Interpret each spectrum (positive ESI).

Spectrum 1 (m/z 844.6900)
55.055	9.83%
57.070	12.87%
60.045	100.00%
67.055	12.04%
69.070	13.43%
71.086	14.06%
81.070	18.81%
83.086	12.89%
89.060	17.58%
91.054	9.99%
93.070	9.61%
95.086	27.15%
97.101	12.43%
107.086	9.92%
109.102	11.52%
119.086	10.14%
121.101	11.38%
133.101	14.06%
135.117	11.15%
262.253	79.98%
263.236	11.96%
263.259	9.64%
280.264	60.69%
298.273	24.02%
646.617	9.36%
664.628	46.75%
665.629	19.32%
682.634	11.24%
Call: Tentatively the lipid HexCer 42:1;O4 (C48H93NO10, [M+H]+). Observed at 5.7 min.
Peak formulas, by exact mass: m/z 682.634 C42H84NO5+ (C6H10O5 lost) | m/z 664.628 C42H82NO4+ (C6H12O6 lost) | m/z 646.617 C42H80NO3+ (C6H14O7 lost) | m/z 298.273 C18H36NO2+ | m/z 280.264 C18H34NO+ | m/z 263.236 C18H31O+ | m/z 262.253 C18H32N+ | m/z 135.117 C10H15+ | m/z 133.101 C10H13+ | m/z 121.101 C9H13+ | m/z 119.086 C9H11+ | m/z 109.102 C8H13+ | m/z 107.086 C8H11+ | m/z 97.101 C7H13+ | m/z 95.086 C7H11+ | m/z 93.070 C7H9+ | m/z 91.054 C7H7+ | m/z 83.086 C6H11+ | m/z 81.070 C6H9+ | m/z 71.086 C5H11+ | m/z 69.070 C5H9+ | m/z 67.055 C5H7+ | m/z 60.045 C2H6NO+ | m/z 57.070 C4H9+ | m/z 55.055 C4H7+

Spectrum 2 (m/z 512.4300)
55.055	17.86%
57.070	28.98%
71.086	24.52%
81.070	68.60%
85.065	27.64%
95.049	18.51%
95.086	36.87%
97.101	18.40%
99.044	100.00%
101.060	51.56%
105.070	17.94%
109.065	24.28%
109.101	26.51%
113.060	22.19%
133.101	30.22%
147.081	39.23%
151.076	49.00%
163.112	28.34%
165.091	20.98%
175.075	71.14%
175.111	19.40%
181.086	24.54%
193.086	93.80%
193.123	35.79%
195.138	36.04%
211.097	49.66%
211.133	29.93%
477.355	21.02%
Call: C30H58NO5+; most likely C30H54O5 as [M+NH4]+. No structure assigned. A better scan would help confirm this. Observed at 5.7 min.
Peak formulas, by exact mass: m/z 211.133 C12H19O3+ | m/z 211.097 C11H15O4+ | m/z 195.138 C12H19O2+ | m/z 193.123 C12H17O2+ | m/z 193.086 C11H13O3+ | m/z 181.086 C10H13O3+ | m/z 175.111 C12H15O+ | m/z 175.075 C11H11O2+ | m/z 165.091 C10H13O2+ | m/z 163.112 C11H15O+ | m/z 151.076 C9H11O2+ | m/z 147.081 C10H11O+ | m/z 133.101 C10H13+ | m/z 113.060 C6H9O2+ | m/z 109.101 C8H13+ | m/z 109.065 C7H9O+ | m/z 105.070 C8H9+ | m/z 101.060 C5H9O2+ | m/z 99.044 C5H7O2+ | m/z 97.101 C7H13+ | m/z 95.086 C7H11+ | m/z 95.049 C6H7O+ | m/z 85.065 C5H9O+ | m/z 81.070 C6H9+ | m/z 71.086 C5H11+ | m/z 57.070 C4H9+ | m/z 55.055 C4H7+

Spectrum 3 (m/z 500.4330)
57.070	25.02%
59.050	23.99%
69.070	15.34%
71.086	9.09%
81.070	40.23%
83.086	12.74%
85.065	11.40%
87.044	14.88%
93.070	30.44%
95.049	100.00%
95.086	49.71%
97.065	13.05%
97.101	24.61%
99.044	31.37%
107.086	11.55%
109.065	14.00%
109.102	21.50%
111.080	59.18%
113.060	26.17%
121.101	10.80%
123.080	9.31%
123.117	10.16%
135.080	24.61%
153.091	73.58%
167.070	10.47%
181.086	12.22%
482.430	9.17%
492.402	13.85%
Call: Candidate ion formulas, none certain: C29H58NO5+ (96% of fragment height). Under C29H58NO5+: peaks explained: 181.086 C10H13O3+, 167.070 C9H11O3+, 153.091 C9H13O2+, 135.080 C9H11O+, 123.117 C9H15+, 123.080 C8H11O+, 121.101 C9H13+, 113.060 C6H9O2+, 111.080 C7H11O+, 109.102 C8H13+, 109.065 C7H9O+, 107.086 C8H11+, 99.044 C5H7O2+, 97.101 C7H13+, 97.065 C6H9O+, 95.086 C7H11+, 95.049 C6H7O+, 93.070 C7H9+, 87.044 C4H7O2+, 85.065 C5H9O+, 83.086 C6H11+, 81.070 C6H9+, 71.086 C5H11+, 69.070 C5H9+, 59.050 C3H7O+, 57.070 C4H9+. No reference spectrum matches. Observed at 5.7 min.

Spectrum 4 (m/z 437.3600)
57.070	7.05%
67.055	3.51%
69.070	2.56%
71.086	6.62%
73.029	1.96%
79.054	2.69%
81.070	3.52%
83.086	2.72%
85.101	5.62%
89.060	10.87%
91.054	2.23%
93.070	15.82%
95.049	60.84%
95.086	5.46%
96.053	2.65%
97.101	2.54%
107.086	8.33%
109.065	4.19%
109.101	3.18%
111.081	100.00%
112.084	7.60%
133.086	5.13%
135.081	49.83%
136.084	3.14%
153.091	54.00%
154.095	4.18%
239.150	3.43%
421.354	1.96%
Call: Tentative composition C27H49O4+. Observed at 5.7 min.
Peak formulas, by exact mass: m/z 153.091 C9H13O2+ | m/z 135.081 C9H11O+ | m/z 111.081 C7H11O+ | m/z 109.065 C7H9O+ | m/z 107.086 C8H11+ | m/z 95.086 C7H11+ | m/z 95.049 C6H7O+ | m/z 93.070 C7H9+ | m/z 85.101 C6H13+ | m/z 71.086 C5H11+ | m/z 57.070 C4H9+

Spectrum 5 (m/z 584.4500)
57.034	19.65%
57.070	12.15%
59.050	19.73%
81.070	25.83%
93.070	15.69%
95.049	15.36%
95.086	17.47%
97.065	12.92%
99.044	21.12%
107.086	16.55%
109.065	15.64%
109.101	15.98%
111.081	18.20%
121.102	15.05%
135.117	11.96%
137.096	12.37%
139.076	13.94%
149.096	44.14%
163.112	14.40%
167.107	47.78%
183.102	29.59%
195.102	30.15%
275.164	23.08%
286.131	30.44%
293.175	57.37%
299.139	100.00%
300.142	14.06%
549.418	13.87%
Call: Tentative composition C33H62NO7+. Observed at 5.7 min.
Peak formulas, by exact mass: m/z 549.418 C33H57O6+ (H2O + NH3 lost) | m/z 293.175 C17H25O4+ | m/z 275.164 C17H23O3+ | m/z 195.102 C11H15O3+ | m/z 183.102 C10H15O3+ | m/z 167.107 C10H15O2+ | m/z 163.112 C11H15O+ | m/z 149.096 C10H13O+ | m/z 139.076 C8H11O2+ | m/z 137.096 C9H13O+ | m/z 135.117 C10H15+ | m/z 121.102 C9H13+ | m/z 111.081 C7H11O+ | m/z 109.101 C8H13+ | m/z 109.065 C7H9O+ | m/z 107.086 C8H11+ | m/z 99.044 C5H7O2+ | m/z 97.065 C6H9O+ | m/z 95.086 C7H11+ | m/z 95.049 C6H7O+ | m/z 93.070 C7H9+ | m/z 81.070 C6H9+ | m/z 59.050 C3H7O+ | m/z 57.070 C4H9+ | m/z 57.034 C3H5O+

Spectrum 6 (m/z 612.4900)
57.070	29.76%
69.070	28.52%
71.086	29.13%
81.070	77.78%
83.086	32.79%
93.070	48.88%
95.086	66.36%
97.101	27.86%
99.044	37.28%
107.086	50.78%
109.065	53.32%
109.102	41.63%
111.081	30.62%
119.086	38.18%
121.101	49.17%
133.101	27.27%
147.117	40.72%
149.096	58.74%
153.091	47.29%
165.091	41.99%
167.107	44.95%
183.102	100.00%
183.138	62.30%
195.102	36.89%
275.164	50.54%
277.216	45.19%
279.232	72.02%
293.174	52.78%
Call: By mass alone: 147.117 C11H15+, 133.101 C10H13+, 121.101 C9H13+, 119.086 C9H11+, 109.102 C8H13+, 107.086 C8H11+, 97.101 C7H13+, 95.086 C7H11+, 93.070 C7H9+, 83.086 C6H11+, 81.070 C6H9+, 71.086 C5H11+, 69.070 C5H9+, 57.070 C4H9+. No confident formula. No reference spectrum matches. Observed at 5.7 min.

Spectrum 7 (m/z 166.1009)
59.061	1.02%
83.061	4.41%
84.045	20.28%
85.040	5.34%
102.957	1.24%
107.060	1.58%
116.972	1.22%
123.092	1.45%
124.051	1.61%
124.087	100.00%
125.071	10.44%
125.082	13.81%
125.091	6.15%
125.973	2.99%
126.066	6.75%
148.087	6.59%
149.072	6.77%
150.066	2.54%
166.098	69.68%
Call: No confident formula. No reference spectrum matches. Observed at 5.7 min.

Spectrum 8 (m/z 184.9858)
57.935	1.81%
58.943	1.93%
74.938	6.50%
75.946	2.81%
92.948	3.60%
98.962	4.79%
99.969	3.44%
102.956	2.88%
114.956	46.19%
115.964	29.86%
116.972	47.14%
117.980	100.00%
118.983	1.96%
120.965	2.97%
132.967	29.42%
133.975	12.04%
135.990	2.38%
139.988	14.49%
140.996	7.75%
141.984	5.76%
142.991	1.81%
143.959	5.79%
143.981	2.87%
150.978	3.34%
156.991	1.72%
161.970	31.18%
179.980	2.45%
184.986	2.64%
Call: Reads as inorganic or metal-containing ion. Observed at 5.7 min.

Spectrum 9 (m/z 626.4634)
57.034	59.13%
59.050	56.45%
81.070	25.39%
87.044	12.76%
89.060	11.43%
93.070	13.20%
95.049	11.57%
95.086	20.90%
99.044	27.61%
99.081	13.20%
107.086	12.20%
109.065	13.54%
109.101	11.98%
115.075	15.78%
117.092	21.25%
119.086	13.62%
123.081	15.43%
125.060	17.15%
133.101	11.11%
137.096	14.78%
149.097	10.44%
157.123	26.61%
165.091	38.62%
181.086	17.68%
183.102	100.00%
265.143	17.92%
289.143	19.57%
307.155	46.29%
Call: Candidate ion formulas, none certain: C35H64NO8+ (100% of fragment height). Under C35H64NO8+: fragment formulas: 307.155 C17H23O5+, 289.143 C17H21O4+, 265.143 C15H21O4+, 183.102 C10H15O3+, 181.086 C10H13O3+, 165.091 C10H13O2+, 157.123 C9H17O2+, 149.097 C10H13O+, 137.096 C9H13O+, 133.101 C10H13+, 125.060 C7H9O2+, 123.081 C8H11O+, 119.086 C9H11+, 117.092 C6H13O2+, 115.075 C6H11O2+, 109.101 C8H13+, 109.065 C7H9O+, 107.086 C8H11+, 99.081 C6H11O+, 99.044 C5H7O2+, 95.086 C7H11+, 95.049 C6H7O+, 93.070 C7H9+, 87.044 C4H7O2+, 81.070 C6H9+, 59.050 C3H7O+, 57.034 C3H5O+. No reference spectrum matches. Observed at 5.7 min.

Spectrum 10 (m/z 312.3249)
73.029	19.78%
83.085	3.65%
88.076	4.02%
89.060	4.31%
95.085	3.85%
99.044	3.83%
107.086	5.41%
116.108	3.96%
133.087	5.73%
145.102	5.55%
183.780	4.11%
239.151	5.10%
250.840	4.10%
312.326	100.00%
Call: Composition C20H42NO+; not identified further. A better scan would help confirm this. Observed at 5.7 min.

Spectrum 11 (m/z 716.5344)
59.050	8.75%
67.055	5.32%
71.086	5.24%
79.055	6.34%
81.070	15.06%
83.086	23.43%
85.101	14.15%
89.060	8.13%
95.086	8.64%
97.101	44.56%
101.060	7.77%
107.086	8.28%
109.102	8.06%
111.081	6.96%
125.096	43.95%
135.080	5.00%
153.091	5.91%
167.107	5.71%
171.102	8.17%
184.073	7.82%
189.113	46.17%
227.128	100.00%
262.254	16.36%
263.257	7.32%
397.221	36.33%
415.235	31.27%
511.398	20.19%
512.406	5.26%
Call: Tentative composition C39H74NO10+. Observed at 5.8 min.
Peak formulas, by exact mass: m/z 511.398 C30H55O6+ | m/z 415.235 C21H35O8+ | m/z 262.254 C18H32N+ | m/z 227.128 C12H19O4+ | m/z 189.113 C9H17O4+ | m/z 171.102 C9H15O3+ | m/z 167.107 C10H15O2+ | m/z 153.091 C9H13O2+ | m/z 135.080 C9H11O+ | m/z 125.096 C8H13O+ | m/z 111.081 C7H11O+ | m/z 109.102 C8H13+ | m/z 107.086 C8H11+ | m/z 101.060 C5H9O2+ | m/z 97.101 C7H13+ | m/z 95.086 C7H11+ | m/z 85.101 C6H13+ | m/z 83.086 C6H11+ | m/z 81.070 C6H9+ | m/z 79.055 C6H7+ | m/z 71.086 C5H11+ | m/z 67.055 C5H7+ | m/z 59.050 C3H7O+

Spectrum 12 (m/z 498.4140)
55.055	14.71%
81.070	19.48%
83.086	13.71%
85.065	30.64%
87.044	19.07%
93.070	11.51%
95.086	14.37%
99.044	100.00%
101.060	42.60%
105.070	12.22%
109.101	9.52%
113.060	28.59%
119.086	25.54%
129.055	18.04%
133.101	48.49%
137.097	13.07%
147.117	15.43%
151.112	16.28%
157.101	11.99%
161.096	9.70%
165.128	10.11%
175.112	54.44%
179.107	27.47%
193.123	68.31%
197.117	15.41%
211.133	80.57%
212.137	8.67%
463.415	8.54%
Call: Tentative composition C29H56NO5+. This ion alone may not settle the call. Observed at 5.8 min.
Peak formulas, by exact mass: m/z 211.133 C12H19O3+ | m/z 197.117 C11H17O3+ | m/z 193.123 C12H17O2+ | m/z 179.107 C11H15O2+ | m/z 175.112 C12H15O+ | m/z 165.128 C11H17O+ | m/z 161.096 C11H13O+ | m/z 157.101 C12H13+ | m/z 151.112 C10H15O+ | m/z 147.117 C11H15+ | m/z 137.097 C9H13O+ | m/z 133.101 C10H13+ | m/z 129.055 C6H9O3+ | m/z 119.086 C9H11+ | m/z 113.060 C6H9O2+ | m/z 109.101 C8H13+ | m/z 105.070 C8H9+ | m/z 101.060 C5H9O2+ | m/z 99.044 C5H7O2+ | m/z 95.086 C7H11+ | m/z 93.070 C7H9+ | m/z 87.044 C4H7O2+ | m/z 85.065 C5H9O+ | m/z 83.086 C6H11+ | m/z 81.070 C6H9+ | m/z 55.055 C4H7+

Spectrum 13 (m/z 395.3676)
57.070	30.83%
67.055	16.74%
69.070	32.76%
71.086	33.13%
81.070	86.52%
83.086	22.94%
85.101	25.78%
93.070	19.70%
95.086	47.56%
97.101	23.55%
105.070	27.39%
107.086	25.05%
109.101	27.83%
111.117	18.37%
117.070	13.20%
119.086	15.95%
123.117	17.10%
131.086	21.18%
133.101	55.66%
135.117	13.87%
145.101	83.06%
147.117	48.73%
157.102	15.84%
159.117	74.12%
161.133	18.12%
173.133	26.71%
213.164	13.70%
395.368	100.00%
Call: C29H47+; most likely C29H50O2 as [M+H-2H2O]+. No structure assigned. Likely class: Steroids and steroid derivatives. Observed at 5.8 min.
Peak formulas, by exact mass: m/z 395.368 precursor | m/z 213.164 C16H21+ (C13H26 lost) | m/z 173.133 C13H17+ | m/z 161.133 C12H17+ | m/z 159.117 C12H15+ | m/z 157.102 C12H13+ | m/z 147.117 C11H15+ | m/z 145.101 C11H13+ | m/z 135.117 C10H15+ | m/z 133.101 C10H13+ | m/z 131.086 C10H11+ | m/z 123.117 C9H15+ | m/z 119.086 C9H11+ | m/z 117.070 C9H9+ | m/z 111.117 C8H15+ | m/z 109.101 C8H13+ | m/z 107.086 C8H11+ | m/z 105.070 C8H9+ | m/z 97.101 C7H13+ | m/z 95.086 C7H11+ | m/z 93.070 C7H9+ | m/z 85.101 C6H13+ | m/z 83.086 C6H11+ | m/z 81.070 C6H9+ | m/z 71.086 C5H11+ | m/z 69.070 C5H9+ | m/z 67.055 C5H7+ | m/z 57.070 C4H9+

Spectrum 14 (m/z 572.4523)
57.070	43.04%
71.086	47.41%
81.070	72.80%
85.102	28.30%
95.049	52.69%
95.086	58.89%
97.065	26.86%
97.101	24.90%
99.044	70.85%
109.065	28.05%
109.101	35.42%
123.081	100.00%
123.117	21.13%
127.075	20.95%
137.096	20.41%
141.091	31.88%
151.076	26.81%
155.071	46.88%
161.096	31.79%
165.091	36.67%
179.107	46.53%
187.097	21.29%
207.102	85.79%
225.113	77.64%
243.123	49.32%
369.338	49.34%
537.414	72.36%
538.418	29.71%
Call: Tentative composition C32H62NO7+. Observed at 5.8 min.
Peak formulas, by exact mass: m/z 537.414 C32H57O6+ (H2O + NH3 lost) | m/z 369.338 C23H45O3+ | m/z 243.123 C12H19O5+ | m/z 225.113 C12H17O4+ | m/z 207.102 C12H15O3+ | m/z 187.097 C9H15O4+ | m/z 179.107 C11H15O2+ | m/z 165.091 C10H13O2+ | m/z 161.096 C11H13O+ | m/z 155.071 C8H11O3+ | m/z 151.076 C9H11O2+ | m/z 141.091 C8H13O2+ | m/z 137.096 C9H13O+ | m/z 127.075 C7H11O2+ | m/z 123.117 C9H15+ | m/z 123.081 C8H11O+ | m/z 109.101 C8H13+ | m/z 109.065 C7H9O+ | m/z 99.044 C5H7O2+ | m/z 97.101 C7H13+ | m/z 97.065 C6H9O+ | m/z 95.086 C7H11+ | m/z 95.049 C6H7O+ | m/z 85.102 C6H13+ | m/z 81.070 C6H9+ | m/z 71.086 C5H11+ | m/z 57.070 C4H9+

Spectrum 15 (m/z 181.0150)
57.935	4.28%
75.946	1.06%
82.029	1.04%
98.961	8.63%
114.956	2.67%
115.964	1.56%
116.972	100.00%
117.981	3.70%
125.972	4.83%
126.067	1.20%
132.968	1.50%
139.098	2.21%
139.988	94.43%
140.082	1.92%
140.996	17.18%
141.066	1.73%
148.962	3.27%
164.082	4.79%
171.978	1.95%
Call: Reads as inorganic or metal-containing ion. Observed at 5.8 min.

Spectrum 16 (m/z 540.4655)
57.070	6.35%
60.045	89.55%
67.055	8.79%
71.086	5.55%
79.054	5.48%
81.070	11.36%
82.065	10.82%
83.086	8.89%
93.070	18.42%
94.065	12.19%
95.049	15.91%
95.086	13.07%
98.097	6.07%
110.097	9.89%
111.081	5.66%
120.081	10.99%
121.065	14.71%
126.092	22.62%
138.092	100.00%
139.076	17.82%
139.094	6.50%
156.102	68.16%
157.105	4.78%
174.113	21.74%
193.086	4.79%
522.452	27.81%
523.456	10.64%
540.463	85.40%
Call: Candidate ion formulas, none certain: C32H62NO5+ (94% of fragment height). If right, neutral C32H61NO5, [M+H]+. Under C32H62NO5+: peaks explained: 522.452 C32H60NO4+, 193.086 C11H13O3+, 174.113 C8H16NO3+, 156.102 C8H14NO2+, 139.076 C8H11O2+, 138.092 C8H12NO+, 126.092 C7H12NO+, 121.065 C8H9O+, 120.081 C8H10N+, 111.081 C7H11O+, 110.097 C7H12N+, 98.097 C6H12N+, 95.086 C7H11+, 95.049 C6H7O+, 94.065 C6H8N+, 93.070 C7H9+, 83.086 C6H11+, 82.065 C5H8N+, 81.070 C6H9+, 79.054 C6H7+, 71.086 C5H11+, 67.055 C5H7+, 60.045 C2H6NO+, 57.070 C4H9+. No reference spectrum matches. Observed at 5.9 min.

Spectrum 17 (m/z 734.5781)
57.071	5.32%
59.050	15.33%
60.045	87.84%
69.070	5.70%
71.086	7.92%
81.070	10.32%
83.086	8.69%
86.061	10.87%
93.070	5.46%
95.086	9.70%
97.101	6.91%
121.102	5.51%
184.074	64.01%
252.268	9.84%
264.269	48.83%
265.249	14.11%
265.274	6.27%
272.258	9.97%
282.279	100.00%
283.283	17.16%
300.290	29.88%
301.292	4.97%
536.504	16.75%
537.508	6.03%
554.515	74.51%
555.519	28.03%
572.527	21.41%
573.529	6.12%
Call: Precursor loses C6H10O5 to 572.527, C6H12O6 to 554.515. Candidate ion formulas, none certain: C40H80NO10+ (92% of fragment height). Under C40H80NO10+: main product ions: 572.527 C34H70NO5+, 554.515 C34H68NO4+, 536.504 C34H66NO3+, 300.290 C18H38NO2+, 282.279 C18H36NO+, 272.258 C16H34NO2+, 264.269 C18H34N+, 252.268 C17H34N+, 121.102 C9H13+, 97.101 C7H13+, 95.086 C7H11+, 93.070 C7H9+, 86.061 C4H8NO+, 83.086 C6H11+, 81.070 C6H9+, 71.086 C5H11+, 69.070 C5H9+, 60.045 C2H6NO+, 59.050 C3H7O+, 57.071 C4H9+. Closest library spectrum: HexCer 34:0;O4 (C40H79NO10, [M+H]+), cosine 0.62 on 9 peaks; too weak to name it. Observed at 5.9 min.

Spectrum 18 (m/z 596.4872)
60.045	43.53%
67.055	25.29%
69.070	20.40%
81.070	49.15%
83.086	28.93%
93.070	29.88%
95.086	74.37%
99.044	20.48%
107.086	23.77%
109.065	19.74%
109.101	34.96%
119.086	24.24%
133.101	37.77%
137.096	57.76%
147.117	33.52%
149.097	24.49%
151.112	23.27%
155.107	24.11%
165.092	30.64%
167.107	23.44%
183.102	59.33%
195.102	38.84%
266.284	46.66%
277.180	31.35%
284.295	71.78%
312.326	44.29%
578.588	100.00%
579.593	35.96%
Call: Composition C35H66NO6+; not identified further. A better scan would help confirm this. Observed at 5.9 min.
Peak formulas, by exact mass: m/z 312.326 C20H42NO+ | m/z 284.295 C18H38NO+ | m/z 277.180 C17H25O3+ | m/z 266.284 C18H36N+ | m/z 195.102 C11H15O3+ | m/z 183.102 C10H15O3+ | m/z 167.107 C10H15O2+ | m/z 165.092 C10H13O2+ | m/z 155.107 C9H15O2+ | m/z 151.112 C10H15O+ | m/z 149.097 C10H13O+ | m/z 147.117 C11H15+ | m/z 137.096 C9H13O+ | m/z 133.101 C10H13+ | m/z 119.086 C9H11+ | m/z 109.101 C8H13+ | m/z 109.065 C7H9O+ | m/z 107.086 C8H11+ | m/z 99.044 C5H7O2+ | m/z 95.086 C7H11+ | m/z 93.070 C7H9+ | m/z 83.086 C6H11+ | m/z 81.070 C6H9+ | m/z 69.070 C5H9+ | m/z 67.055 C5H7+

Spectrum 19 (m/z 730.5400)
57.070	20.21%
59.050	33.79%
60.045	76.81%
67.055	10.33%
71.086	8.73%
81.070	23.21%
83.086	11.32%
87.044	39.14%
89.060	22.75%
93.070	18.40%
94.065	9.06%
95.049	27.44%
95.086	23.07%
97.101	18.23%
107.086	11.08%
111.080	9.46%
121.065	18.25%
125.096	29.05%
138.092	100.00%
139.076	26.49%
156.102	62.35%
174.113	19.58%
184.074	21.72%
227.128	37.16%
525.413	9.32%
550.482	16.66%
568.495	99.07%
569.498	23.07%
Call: Candidate ion formulas, none certain: C40H77NO8P+ (96% of fragment height). If right, neutral C40H76NO8P, [M+H]+. Under C40H77NO8P+: fragments: 568.495 C34H66NO5+, 550.482 C34H64NO4+, 227.128 C12H19O4+, 184.074 C5H15NO4P+, 174.113 C8H16NO3+, 156.102 C8H14NO2+, 139.076 C8H11O2+, 138.092 C8H12NO+, 125.096 C8H13O+, 121.065 C8H9O+, 111.080 C7H11O+, 107.086 C8H11+, 97.101 C7H13+, 95.086 C7H11+, 95.049 C6H7O+, 94.065 C6H8N+, 93.070 C7H9+, 87.044 C4H7O2+, 83.086 C6H11+, 81.070 C6H9+, 71.086 C5H11+, 67.055 C5H7+, 60.045 C2H6NO+, 59.050 C3H7O+, 57.070 C4H9+. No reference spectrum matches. Observed at 5.9 min.

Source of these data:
Organism or sample type: Homo sapiens
Instrument: Q Exactive
Material: feces
Method: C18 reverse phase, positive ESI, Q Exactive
Time: day 2
Extract: ethanol-water (9:1)
